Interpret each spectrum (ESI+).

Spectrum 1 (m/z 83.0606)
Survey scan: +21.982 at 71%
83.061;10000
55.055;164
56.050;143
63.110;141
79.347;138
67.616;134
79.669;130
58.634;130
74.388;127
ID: Likely formula C4H6N2 ([M+H]+, ion C4H7N2+). Retention 11.7 min. Energy setting: 30.

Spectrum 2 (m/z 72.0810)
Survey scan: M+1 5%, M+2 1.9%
72.081;10000 (precursor)
55.055;252 (C4H7+ (loss of NH3))
57.058;79
ID: The ion is C4H10N+. Confidence 1.00. Retention 11.7 min. Energy setting: 30.

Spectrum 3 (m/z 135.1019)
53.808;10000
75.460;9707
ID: The ion is C6H15O3+. This scan alone may not settle the call. Much of the strong signal is not assigned to this ion. Retention 11.7 min. Energy setting: 30.

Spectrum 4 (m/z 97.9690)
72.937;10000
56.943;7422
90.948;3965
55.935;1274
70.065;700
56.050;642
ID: Reads as inorganic or metal-containing ion. Confidence 0.80. Retention 11.8 min. Energy setting: 30.

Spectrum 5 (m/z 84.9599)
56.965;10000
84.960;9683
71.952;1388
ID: Reads as inorganic or metal-containing ion. This scan alone may not settle the call. Confidence 0.78. Retention 11.8 min. Energy setting: 30.

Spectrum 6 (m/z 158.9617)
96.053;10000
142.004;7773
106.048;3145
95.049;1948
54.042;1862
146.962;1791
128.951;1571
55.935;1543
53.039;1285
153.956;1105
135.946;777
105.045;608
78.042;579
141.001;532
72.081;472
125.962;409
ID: No confident match or formula. The spectrum may be mixed. Retention 11.8 min. Energy setting: 30.

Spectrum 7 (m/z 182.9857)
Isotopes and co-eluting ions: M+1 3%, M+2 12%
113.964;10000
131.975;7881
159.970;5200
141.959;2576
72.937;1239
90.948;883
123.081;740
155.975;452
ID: Reads as inorganic or metal-containing ion. Confidence 0.80. Retention 11.8 min. Energy setting: 30.

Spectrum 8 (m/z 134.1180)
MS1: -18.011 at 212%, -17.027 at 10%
72.081;10000 (C4H10N+ (loss of C2H6O2))
125.003;1259
53.423;1061
69.831;922
76.828;901
52.826;891
ID: Likely formula C6H15NO2 ([M+H]+, ion C6H16NO2+). Confidence 0.90. Retention 11.8 min. Energy setting: 30.

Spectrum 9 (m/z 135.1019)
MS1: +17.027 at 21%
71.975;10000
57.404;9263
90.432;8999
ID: Best ion formula, uncertain: C6H15O3+. This scan alone may not settle the call. Much of the strong signal is not assigned to this ion. Retention 11.8 min. Energy setting: 30.

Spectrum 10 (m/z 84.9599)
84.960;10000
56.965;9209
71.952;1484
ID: Reads as inorganic or metal-containing ion. This scan alone may not settle the call. Confidence 0.78. Retention 11.8 min. Energy setting: 30.

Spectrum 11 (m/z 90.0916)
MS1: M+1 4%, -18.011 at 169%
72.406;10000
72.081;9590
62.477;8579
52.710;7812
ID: The ion is C4H12NO+. This scan alone may not settle the call. Much of the strong signal is not assigned to this ion. Retention 11.8 min. Energy setting: 30.

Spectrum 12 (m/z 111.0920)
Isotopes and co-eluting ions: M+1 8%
111.092;10000 (precursor)
70.065;2084 (C4H8N+ (loss of C2H3N))
ID: The ion is C6H11N2+. This scan alone may not settle the call. Confidence 0.97. Retention 11.8 min. Energy setting: 30.

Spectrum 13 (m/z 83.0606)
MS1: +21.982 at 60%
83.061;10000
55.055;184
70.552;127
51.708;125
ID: The ion is C4H7N2+. This scan alone may not settle the call. Retention 11.8 min. Energy setting: 30.

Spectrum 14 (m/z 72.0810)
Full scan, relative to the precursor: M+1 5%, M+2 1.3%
72.081;10000 (precursor)
55.055;221 (C4H7+ (loss of NH3))
57.058;73
ID: The ion is C4H10N+. Confidence 1.00. Retention 11.9 min. Energy setting: 30.

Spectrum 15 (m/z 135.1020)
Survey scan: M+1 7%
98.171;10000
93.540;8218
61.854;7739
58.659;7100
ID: The ion is C6H15O3+. This scan alone may not settle the call. Much of the strong signal is not assigned to this ion. Retention 11.9 min. Energy setting: 30.

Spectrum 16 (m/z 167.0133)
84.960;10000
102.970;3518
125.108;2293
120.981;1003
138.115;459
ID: Reads as inorganic or metal-containing ion. Confidence 0.65. Retention 11.9 min. Energy setting: 30.

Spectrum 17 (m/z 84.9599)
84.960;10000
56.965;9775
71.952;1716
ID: Reads as inorganic or metal-containing ion. Confidence 0.80. Retention 11.9 min. Energy setting: 30.

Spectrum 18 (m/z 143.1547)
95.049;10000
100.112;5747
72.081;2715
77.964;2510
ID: Best ion formula, uncertain: C8H19N2+. Much of the strong signal is not assigned to this ion. Retention 11.9 min. Energy setting: 30.

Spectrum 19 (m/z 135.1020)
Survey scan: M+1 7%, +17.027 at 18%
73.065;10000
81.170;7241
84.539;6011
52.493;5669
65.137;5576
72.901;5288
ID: The ion is C6H15O3+. This scan alone may not settle the call. Much of the strong signal is not assigned to this ion. Retention 11.9 min. Energy setting: 30.

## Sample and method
MS platform: Thermo Q Exactive Plus Orbitrap
Study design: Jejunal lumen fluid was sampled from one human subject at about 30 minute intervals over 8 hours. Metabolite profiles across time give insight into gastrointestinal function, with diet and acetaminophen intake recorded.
Sample: method: HILIC, positive mode; run type: pooled QC; material: Jejunum
Project: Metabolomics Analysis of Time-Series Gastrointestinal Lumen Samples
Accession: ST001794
